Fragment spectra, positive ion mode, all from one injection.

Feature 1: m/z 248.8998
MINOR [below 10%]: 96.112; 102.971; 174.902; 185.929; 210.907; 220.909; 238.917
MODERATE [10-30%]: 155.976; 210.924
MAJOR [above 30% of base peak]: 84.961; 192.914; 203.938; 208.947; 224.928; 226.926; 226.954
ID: Likely inorganic or metal-containing ion. Confidence 0.80. Elutes at 500 s.

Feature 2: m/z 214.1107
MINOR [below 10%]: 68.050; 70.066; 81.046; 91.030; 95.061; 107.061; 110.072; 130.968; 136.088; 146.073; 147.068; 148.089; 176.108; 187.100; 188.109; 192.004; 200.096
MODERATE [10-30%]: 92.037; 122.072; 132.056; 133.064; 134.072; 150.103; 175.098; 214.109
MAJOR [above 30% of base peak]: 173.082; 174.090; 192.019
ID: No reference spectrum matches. No formula scored well. By mass alone: 95.061 C5H7N2+, 81.046 C4H5N2+, 70.066 C4H8N+, 68.050 C4H6N+. Elutes at 379 s.

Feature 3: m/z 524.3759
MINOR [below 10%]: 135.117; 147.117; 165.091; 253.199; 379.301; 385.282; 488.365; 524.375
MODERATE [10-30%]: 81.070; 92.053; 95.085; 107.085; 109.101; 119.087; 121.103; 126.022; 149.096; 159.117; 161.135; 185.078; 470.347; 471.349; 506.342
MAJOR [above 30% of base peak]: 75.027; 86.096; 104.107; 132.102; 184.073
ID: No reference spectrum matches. Candidate ion formulas, none certain: C30H54NO4S+ 0.31. Losses from the precursor: 3 H2O to 470.347. By mass alone: 159.117 C12H15+, 147.117 C11H15+, 135.117 C10H15+, 109.101 C8H13+, 107.085 C8H11+, 104.107 C5H14NO+, 95.085 C7H11+, 86.096 C5H12N+, 81.070 C6H9+. Often a marker: 104.107 (choline); isomers are possible. Elutes at 305 s.

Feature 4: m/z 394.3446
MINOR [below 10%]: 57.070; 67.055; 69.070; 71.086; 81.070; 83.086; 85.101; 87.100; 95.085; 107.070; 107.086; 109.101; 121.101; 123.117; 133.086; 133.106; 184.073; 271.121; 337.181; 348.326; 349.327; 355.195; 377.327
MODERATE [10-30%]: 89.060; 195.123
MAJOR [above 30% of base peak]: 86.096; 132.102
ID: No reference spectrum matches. No formula scored well. By mass alone: 95.085 C7H11+, 89.060 C4H9O2+, 86.096 C5H12N+. Elutes at 341 s.

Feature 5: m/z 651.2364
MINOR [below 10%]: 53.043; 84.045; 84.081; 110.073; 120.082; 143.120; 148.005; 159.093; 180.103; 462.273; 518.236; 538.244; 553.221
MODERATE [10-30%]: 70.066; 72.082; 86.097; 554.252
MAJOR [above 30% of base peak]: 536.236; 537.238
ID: Tentative composition C26H48KN2O10S2+. This ion alone may not settle the call. Confidence 0.88. Elutes at 205 s.
Peaks: 536.236 C24H42NO8S2+ loss of C2H6KNO2; 180.103 C10H14NO2+; 120.082 C8H10N+; 86.097 C5H12N+; 72.082 C4H10N+; 70.066 C4H8N+

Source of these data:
Species: Mus musculus
Acquired on: Q-Exactive
Preparation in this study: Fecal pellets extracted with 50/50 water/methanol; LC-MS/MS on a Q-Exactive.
Latitude and longitude as deposited: 32.84 N, 117.26 W
Medium: high-fat diet
Cage: 1
Extract: 50/50 water/methanol
Genotype: LDLR knockout
Time: collection 5
Treatment: intermittent hypoxia (IHH)
Dose: 8 weeks
Material: feces
Setting: In chamber
Title: Mouse Fecal Metabolites
